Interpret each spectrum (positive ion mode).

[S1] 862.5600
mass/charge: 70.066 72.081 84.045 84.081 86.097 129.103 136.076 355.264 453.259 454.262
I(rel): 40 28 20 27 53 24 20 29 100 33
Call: Fragments with one fitting formula: 136.076 C8H10NO+, 129.103 C6H13N2O+, 86.097 C5H12N+, 84.081 C5H10N+, 84.045 C4H6NO+, 72.081 C4H10N+, 70.066 C4H8N+. Commonly read as 136.076 (tyrosine immonium), 86.097 (leucine or isoleucine immonium), 84.081 (lysine or pipecolate immonium), though other structures fit. Formula: undetermined. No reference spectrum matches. Retention time: 5.0 min.

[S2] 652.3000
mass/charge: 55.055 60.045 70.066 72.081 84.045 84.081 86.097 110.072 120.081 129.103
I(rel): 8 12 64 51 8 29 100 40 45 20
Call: Fragments with one fitting formula: 129.103 C6H13N2O+, 120.081 C8H10N+, 110.072 C5H8N3+, 86.097 C5H12N+, 84.081 C5H10N+, 84.045 C4H6NO+, 72.081 C4H10N+, 70.066 C4H8N+, 60.045 C2H6NO+, 55.055 C4H7+. Commonly read as 120.081 (phenylalanine immonium), 110.072 (histidine immonium), 86.097 (leucine or isoleucine immonium), though other structures fit. Formula: undetermined. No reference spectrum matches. Retention time: 5.3 min.

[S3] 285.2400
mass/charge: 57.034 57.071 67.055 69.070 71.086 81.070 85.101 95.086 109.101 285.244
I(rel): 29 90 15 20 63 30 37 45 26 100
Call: Tentative composition C17H33O3+. Retention time: 6.9 min.
Peak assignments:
- 57.034 C3H5O+
- 57.071 C4H9+
- 67.055 C5H7+
- 69.070 C5H9+
- 71.086 C5H11+
- 81.070 C6H9+
- 85.101 C6H13+
- 95.086 C7H11+
- 109.101 C8H13+
- 285.244 C17H33O3+ precursor

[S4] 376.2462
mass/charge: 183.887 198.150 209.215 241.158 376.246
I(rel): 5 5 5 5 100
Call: Tentative composition C20H35NNaO4+. A better scan would help confirm this. Retention time: 7.2 min.

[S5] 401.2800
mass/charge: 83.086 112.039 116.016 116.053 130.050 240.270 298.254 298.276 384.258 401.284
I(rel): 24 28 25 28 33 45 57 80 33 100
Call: Ranked ion formulas (unconfirmed): C24H37N2O3+, score 0.65. If right, neutral C24H36N2O3, [M+H]+. If C24H37N2O3+: main product ions: 298.254 C21H32N+, 130.050 C5H8NO3+, 112.039 C5H6NO2+, 83.086 C6H11+. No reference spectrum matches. Retention time: 7.6 min.

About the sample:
Species: Mus musculus
Mass spectrometer: Q Exactive
Method: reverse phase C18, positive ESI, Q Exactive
Extract: methanol-water (1:1)
Data set: ABX 3D Mouse Plates 1-16
Keywords: 3DMouse
